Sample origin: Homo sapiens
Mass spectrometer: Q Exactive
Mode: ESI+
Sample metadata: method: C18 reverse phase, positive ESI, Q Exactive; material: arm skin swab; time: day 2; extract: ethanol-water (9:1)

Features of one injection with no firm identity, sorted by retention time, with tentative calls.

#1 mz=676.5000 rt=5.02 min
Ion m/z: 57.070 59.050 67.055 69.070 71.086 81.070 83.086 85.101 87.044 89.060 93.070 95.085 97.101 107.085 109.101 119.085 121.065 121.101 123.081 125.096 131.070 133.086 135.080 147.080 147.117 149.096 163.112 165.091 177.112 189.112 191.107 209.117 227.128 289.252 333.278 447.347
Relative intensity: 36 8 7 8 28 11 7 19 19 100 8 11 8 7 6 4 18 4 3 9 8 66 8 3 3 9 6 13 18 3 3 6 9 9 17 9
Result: [M+NH4]+ of C36H66O10; a weak lead is CCCCCCCCCCCCc1ccc(OCCOCCOCCOCCOCCOCCOCCOCCOCCO)cc1 or something close to it. Likely class: Phenol ethers. Confidence 0.52.
Chance of each structure for C36H66O10 [M+NH4]+: CCCCCCCCCCCCc1ccc(OCCOCCOCCOCCOCCOCCOCCOCCOCCO)cc1 (0.31); something else (0.69)
Peak formulas, by exact mass: 57.070 C4H9+; 59.050 C3H7O+; 67.055 C5H7+; 69.070 C5H9+; 71.086 C5H11+; 81.070 C6H9+; 83.086 C6H11+; 85.101 C6H13+; 87.044 C4H7O2+; 93.070 C7H9+; 95.085 C7H11+; 97.101 C7H13+; 107.085 C8H11+; 109.101 C8H13+; 121.065 C8H9O+; 131.070 C6H11O3+; 135.080 C9H11O+; 149.096 C10H13O+; 163.112 C11H15O+; 165.091 C10H13O2+; 209.117 C12H17O3+; 227.128 C12H19O4+; 289.252 C20H33O+; 333.278 C22H37O2+

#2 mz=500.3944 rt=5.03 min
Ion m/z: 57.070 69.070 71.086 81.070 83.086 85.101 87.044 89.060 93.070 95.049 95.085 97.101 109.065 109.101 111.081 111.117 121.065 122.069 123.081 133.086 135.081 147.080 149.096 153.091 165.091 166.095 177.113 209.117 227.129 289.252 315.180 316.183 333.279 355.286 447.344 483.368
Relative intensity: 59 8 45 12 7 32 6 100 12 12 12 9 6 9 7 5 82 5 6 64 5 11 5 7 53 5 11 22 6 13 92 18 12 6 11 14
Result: [M+NH4]+ of C28H50O6; a weak lead is CCCCCCCCCCCCc1ccc(OCCOCCOCCOCCOCCO)cc1 or something close to it. Likely class: Benzene and substituted derivatives. Confidence 0.50.
Chance of each structure for C28H50O6 [M+NH4]+: CCCCCCCCCCCCc1ccc(OCCOCCOCCOCCOCCO)cc1 (0.17); CCCCCCCCCC(C)(C)c1ccc(OCCOCCOCCOCCOCCO)cc1 (in silico) (0.05); something else (0.78)
Peak formulas, by exact mass: 57.070 C4H9+; 69.070 C5H9+; 71.086 C5H11+; 81.070 C6H9+; 83.086 C6H11+; 85.101 C6H13+; 87.044 C4H7O2+; 93.070 C7H9+; 95.049 C6H7O+; 95.085 C7H11+; 97.101 C7H13+; 109.065 C7H9O+; 109.101 C8H13+; 111.081 C7H11O+; 111.117 C8H15+; 121.065 C8H9O+; 135.081 C9H11O+; 147.080 C10H11O+; 149.096 C10H13O+; 153.091 C9H13O2+; 165.091 C10H13O2+; 209.117 C12H17O3+; 227.129 C12H19O4+; 315.180 C16H27O6+; 355.286 C21H39O4+; 447.344 C28H47O4+ loss of 2 H2O + NH3; 483.368 C28H51O6+ loss of NH3

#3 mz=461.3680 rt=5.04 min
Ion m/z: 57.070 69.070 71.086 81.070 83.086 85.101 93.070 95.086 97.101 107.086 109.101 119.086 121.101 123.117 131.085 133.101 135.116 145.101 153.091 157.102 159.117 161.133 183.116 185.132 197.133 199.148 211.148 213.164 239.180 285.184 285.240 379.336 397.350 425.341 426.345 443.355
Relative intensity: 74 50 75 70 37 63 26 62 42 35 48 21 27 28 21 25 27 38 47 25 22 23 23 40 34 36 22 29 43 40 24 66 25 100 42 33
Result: Low-mass fragments fit 161.133 C12H17+, 159.117 C12H15+, 157.102 C12H13+, 145.101 C11H13+, 135.116 C10H15+, 133.101 C10H13+, 131.085 C10H11+, 123.117 C9H15+, 121.101 C9H13+, 119.086 C9H11+, 109.101 C8H13+, 107.086 C8H11+, 97.101 C7H13+, 95.086 C7H11+, 93.070 C7H9+, 85.101 C6H13+, 83.086 C6H11+, 81.070 C6H9+, 71.086 C5H11+, 69.070 C5H9+, 57.070 C4H9+. No formula scored well. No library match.

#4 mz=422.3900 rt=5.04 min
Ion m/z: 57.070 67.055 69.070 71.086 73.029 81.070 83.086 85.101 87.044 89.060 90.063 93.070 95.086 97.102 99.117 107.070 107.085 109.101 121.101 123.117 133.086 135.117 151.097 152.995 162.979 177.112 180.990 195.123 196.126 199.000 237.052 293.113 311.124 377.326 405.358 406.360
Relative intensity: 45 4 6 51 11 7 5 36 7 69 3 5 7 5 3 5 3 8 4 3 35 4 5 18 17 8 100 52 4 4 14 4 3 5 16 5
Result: Low-mass fragments fit 109.101 C8H13+, 107.070 C4H11O3+, 95.086 C7H11+, 89.060 C4H9O2+, 87.044 C4H7O2+, 85.101 C6H13+, 83.086 C6H11+, 81.070 C6H9+, 73.029 C3H5O2+, 71.086 C5H11+, 69.070 C5H9+, 57.070 C4H9+. Commonly read as 89.060 (polyethylene glycol unit), though other structures fit. No formula scored well. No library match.

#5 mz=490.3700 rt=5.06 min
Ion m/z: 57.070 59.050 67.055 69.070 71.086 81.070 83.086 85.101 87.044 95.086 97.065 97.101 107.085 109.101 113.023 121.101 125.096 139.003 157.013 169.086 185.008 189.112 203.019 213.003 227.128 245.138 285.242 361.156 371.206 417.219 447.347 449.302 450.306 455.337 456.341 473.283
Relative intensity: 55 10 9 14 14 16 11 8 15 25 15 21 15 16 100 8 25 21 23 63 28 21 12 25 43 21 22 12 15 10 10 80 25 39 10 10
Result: Best ion formula, uncertain: C26H52NO7+.
Peak formulas, by exact mass: 57.070 C4H9+; 59.050 C3H7O+; 67.055 C5H7+; 69.070 C5H9+; 71.086 C5H11+; 81.070 C6H9+; 83.086 C6H11+; 85.101 C6H13+; 87.044 C4H7O2+; 95.086 C7H11+; 97.065 C6H9O+; 97.101 C7H13+; 107.085 C8H11+; 109.101 C8H13+; 113.023 C5H5O3+; 121.101 C9H13+; 157.013 C6H5O5+; 169.086 C9H13O3+; 189.112 C9H17O4+; 227.128 C12H19O4+; 245.138 C12H21O5+; 285.242 C17H33O3+; 455.337 C26H47O6+ loss of H2O + NH3

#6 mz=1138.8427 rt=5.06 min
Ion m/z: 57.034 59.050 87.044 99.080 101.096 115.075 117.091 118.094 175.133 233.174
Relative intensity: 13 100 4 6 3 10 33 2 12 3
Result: Tentatively CC(O)COC(C)COC(C)COC(C)COC(C)COC(C)COC(C)COC(C)COC(C)COC(C)COC(C)COC(C)COC(C)COC(C)COC(C)COC(C)COC(C)COC(C)COC(C)CO (C57H116O20, [M+NH4]+). Confidence 0.56.
Chance of each structure for C57H116O20 [M+NH4]+: CC(O)COC(C)COC(C)COC(C)COC(C)COC(C)COC(C)COC(C)COC(C)COC(C)COC(C)COC(C)COC(C)COC(C)COC(C)COC(C)COC(C)COC(C)COC(C)CO (0.56); something else (0.44)
Peak formulas, by exact mass: 57.034 C3H5O+; 59.050 C3H7O+; 87.044 C4H7O2+; 99.080 C6H11O+; 115.075 C6H11O2+; 117.091 C6H13O2+; 175.133 C9H19O3+

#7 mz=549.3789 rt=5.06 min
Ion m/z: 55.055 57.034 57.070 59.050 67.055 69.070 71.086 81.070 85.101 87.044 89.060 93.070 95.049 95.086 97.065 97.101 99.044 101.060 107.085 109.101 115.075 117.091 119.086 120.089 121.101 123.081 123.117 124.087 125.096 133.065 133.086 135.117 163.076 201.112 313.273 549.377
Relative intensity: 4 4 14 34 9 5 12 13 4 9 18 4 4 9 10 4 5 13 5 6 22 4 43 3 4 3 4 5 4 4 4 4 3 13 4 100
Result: C30H54NaO7+; most likely C30H54O7 as [M+Na]+. No structure assigned. Another ion of the same compound would help confirm this. Confidence 0.81.
Peak formulas, by exact mass: 55.055 C4H7+; 57.034 C3H5O+; 57.070 C4H9+; 59.050 C3H7O+; 67.055 C5H7+; 69.070 C5H9+; 71.086 C5H11+; 81.070 C6H9+; 85.101 C6H13+; 87.044 C4H7O2+; 93.070 C7H9+; 95.049 C6H7O+; 95.086 C7H11+; 97.065 C6H9O+; 97.101 C7H13+; 99.044 C5H7O2+; 101.060 C5H9O2+; 107.085 C8H11+; 109.101 C8H13+; 115.075 C6H11O2+; 117.091 C6H13O2+; 119.086 C9H11+; 121.101 C9H13+; 123.117 C9H15+; 133.065 C9H9O+; 135.117 C10H15+; 163.076 C10H11O2+; 201.112 C10H17O4+; 313.273 C19H37O3+; 549.377 C30H54NaO7+ (precursor)

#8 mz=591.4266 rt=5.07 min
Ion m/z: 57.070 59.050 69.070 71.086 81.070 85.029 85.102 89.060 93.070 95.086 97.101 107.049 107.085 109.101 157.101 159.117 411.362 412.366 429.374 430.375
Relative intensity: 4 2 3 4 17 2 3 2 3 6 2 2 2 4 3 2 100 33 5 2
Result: [M+H]+ of C35H58O7; a weak lead is CCC(CCC(C)C1CCC2C3C(=O)C=C4CC(OC5OC(CO)C(O)C(O)C5O)CCC4(C)C3CCC12C)C(C)C or something close to it. Likely class: Steroids and steroid derivatives. Confidence 0.67.
Chance of each structure for C35H58O7 [M+H]+: CCC(CCC(C)C1CCC2C3C(=O)C=C4CC(OC5OC(CO)C(O)C(O)C5O)CCC4(C)C3CCC12C)C(C)C (0.67); something else (0.33)
Peak formulas, by exact mass: 81.070 C6H9+; 95.086 C7H11+; 411.362 C29H47O+; 429.374 C29H49O2+

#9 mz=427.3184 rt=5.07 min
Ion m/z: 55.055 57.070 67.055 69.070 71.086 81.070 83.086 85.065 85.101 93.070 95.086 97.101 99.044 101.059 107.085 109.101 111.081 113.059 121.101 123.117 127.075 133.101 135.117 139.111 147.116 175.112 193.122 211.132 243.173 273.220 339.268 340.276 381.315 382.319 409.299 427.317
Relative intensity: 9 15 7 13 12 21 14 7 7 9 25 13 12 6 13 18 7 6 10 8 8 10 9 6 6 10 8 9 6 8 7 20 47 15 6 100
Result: Precursor loses CH2O2 to 381.315. Low-mass fragments fit 135.117 C10H15+, 133.101 C10H13+, 123.117 C9H15+, 121.101 C9H13+, 109.101 C8H13+, 107.085 C8H11+, 97.101 C7H13+, 95.086 C7H11+, 93.070 C7H9+, 85.101 C6H13+, 83.086 C6H11+, 81.070 C6H9+, 71.086 C5H11+, 69.070 C5H9+, 67.055 C5H7+, 57.070 C4H9+, 55.055 C4H7+. Formula candidates: C28H43O3+ 0.44; C26H44NaO3+ 0.39. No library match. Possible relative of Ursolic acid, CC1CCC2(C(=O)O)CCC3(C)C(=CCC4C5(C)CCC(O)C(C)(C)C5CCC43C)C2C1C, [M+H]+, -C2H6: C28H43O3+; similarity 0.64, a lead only.

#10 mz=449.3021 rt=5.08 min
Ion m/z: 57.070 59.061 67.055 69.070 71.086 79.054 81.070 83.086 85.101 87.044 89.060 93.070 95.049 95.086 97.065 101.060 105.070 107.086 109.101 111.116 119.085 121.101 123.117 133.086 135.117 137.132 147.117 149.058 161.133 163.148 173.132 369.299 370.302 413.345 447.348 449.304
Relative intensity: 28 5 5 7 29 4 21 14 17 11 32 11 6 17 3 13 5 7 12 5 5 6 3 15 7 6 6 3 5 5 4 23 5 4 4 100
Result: C28H42NaO3+; most likely C28H42O3 as [M+Na]+. No structure assigned. A better scan would help confirm this. Confidence 0.75.
Peak formulas, by exact mass: 57.070 C4H9+; 67.055 C5H7+; 69.070 C5H9+; 71.086 C5H11+; 79.054 C6H7+; 81.070 C6H9+; 83.086 C6H11+; 85.101 C6H13+; 87.044 C4H7O2+; 93.070 C7H9+; 95.049 C6H7O+; 95.086 C7H11+; 97.065 C6H9O+; 101.060 C5H9O2+; 105.070 C8H9+; 107.086 C8H11+; 109.101 C8H13+; 111.116 C8H15+; 119.085 C9H11+; 121.101 C9H13+; 123.117 C9H15+; 135.117 C10H15+; 137.132 C10H17+; 147.117 C11H15+; 149.058 C7H10NaO2+; 161.133 C12H17+; 163.148 C12H19+; 173.132 C13H17+; 449.304 C28H42NaO3+ (precursor)

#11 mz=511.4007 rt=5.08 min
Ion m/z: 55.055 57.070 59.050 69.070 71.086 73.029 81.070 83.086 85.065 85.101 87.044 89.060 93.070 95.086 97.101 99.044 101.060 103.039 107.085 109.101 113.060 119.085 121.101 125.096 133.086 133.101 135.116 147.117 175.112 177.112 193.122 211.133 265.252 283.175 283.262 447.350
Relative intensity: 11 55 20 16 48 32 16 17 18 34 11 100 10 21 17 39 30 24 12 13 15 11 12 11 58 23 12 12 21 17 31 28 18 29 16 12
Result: Formula candidates: C30H55O6+ 0.69. Top candidate: [M+H]+ of C30H54O6. If C30H55O6+: peaks explained: 447.350 C28H47O4+, 283.262 C18H35O2+, 265.252 C18H33O+, 211.133 C12H19O3+, 193.122 C12H17O2+, 175.112 C12H15O+, 147.117 C11H15+, 135.116 C10H15+, 133.101 C10H13+, 121.101 C9H13+, 119.085 C9H11+, 113.060 C6H9O2+, 109.101 C8H13+, 107.085 C8H11+, 103.039 C4H7O3+, 101.060 C5H9O2+, 99.044 C5H7O2+, 97.101 C7H13+, 95.086 C7H11+, 93.070 C7H9+, 87.044 C4H7O2+, 85.101 C6H13+, 85.065 C5H9O+, 83.086 C6H11+, 81.070 C6H9+, 73.029 C3H5O2+, 71.086 C5H11+, 69.070 C5H9+, 59.050 C3H7O+, 57.070 C4H9+, 55.055 C4H7+. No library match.

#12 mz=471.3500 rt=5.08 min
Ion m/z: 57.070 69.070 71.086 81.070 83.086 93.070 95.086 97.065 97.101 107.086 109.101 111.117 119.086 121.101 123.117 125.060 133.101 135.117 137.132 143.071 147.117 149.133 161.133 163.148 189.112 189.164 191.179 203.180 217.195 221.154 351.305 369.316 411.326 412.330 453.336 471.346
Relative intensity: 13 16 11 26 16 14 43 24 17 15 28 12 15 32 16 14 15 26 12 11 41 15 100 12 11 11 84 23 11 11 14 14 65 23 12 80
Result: C30H47O4+; most likely C30H46O4 as [M+H]+. No structure assigned. Likely class: Prenol lipids. Confidence 0.86.
Peak formulas, by exact mass: 57.070 C4H9+; 69.070 C5H9+; 71.086 C5H11+; 81.070 C6H9+; 83.086 C6H11+; 93.070 C7H9+; 95.086 C7H11+; 97.065 C6H9O+; 97.101 C7H13+; 107.086 C8H11+; 109.101 C8H13+; 111.117 C8H15+; 119.086 C9H11+; 121.101 C9H13+; 123.117 C9H15+; 125.060 C7H9O2+; 133.101 C10H13+; 135.117 C10H15+; 137.132 C10H17+; 143.071 C7H11O3+; 147.117 C11H15+; 149.133 C11H17+; 161.133 C12H17+; 163.148 C12H19+; 189.112 C9H17O4+; 189.164 C14H21+; 191.179 C14H23+; 203.180 C15H23+; 217.195 C16H25+; 221.154 C14H21O2+; 351.305 C26H39+; 369.316 C26H41O+; 411.326 C28H43O2+ loss of C2H4O2; 453.336 C30H45O3+ loss of H2O; 471.346 C30H47O4+ (precursor)

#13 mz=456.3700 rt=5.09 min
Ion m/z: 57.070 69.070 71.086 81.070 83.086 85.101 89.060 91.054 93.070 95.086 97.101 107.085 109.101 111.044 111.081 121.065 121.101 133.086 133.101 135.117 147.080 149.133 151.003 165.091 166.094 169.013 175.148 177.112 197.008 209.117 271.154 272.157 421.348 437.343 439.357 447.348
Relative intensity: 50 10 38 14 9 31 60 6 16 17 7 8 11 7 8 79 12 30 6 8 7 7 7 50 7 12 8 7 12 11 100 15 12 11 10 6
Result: Low-mass fragments fit 149.133 C11H17+, 135.117 C10H15+, 133.101 C10H13+, 121.101 C9H13+, 109.101 C8H13+, 107.085 C8H11+, 97.101 C7H13+, 95.086 C7H11+, 93.070 C7H9+, 91.054 C7H7+, 89.060 C4H9O2+, 85.101 C6H13+, 83.086 C6H11+, 81.070 C6H9+, 71.086 C5H11+, 69.070 C5H9+, 57.070 C4H9+. Commonly read as 89.060 (polyethylene glycol unit), though other structures fit. No formula scored well. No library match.

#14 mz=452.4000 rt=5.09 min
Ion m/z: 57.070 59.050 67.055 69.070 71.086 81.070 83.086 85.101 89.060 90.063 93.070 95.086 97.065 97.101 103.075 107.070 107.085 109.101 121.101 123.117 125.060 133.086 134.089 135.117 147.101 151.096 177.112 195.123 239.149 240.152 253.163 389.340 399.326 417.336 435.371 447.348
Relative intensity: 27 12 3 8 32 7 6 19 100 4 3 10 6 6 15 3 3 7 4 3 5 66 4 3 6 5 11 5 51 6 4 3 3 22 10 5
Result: Low-mass fragments fit 109.101 C8H13+, 97.101 C7H13+, 95.086 C7H11+, 89.060 C4H9O2+, 85.101 C6H13+, 83.086 C6H11+, 81.070 C6H9+, 71.086 C5H11+, 69.070 C5H9+, 59.050 C3H7O+, 57.070 C4H9+. Commonly read as 89.060 (polyethylene glycol unit), though other structures fit. No formula scored well. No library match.

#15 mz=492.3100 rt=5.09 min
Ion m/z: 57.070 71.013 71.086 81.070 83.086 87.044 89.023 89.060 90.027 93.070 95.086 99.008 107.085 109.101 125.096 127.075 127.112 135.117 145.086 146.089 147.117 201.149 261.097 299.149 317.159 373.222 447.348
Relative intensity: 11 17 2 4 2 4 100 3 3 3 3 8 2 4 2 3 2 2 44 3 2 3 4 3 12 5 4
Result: Low-mass fragments fit 99.008 C4H3O3+, 89.023 C3H5O3+, 71.013 C3H3O2+, 57.070 C4H9+. Formula candidates: C24H47NO7P+ 0.20. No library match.
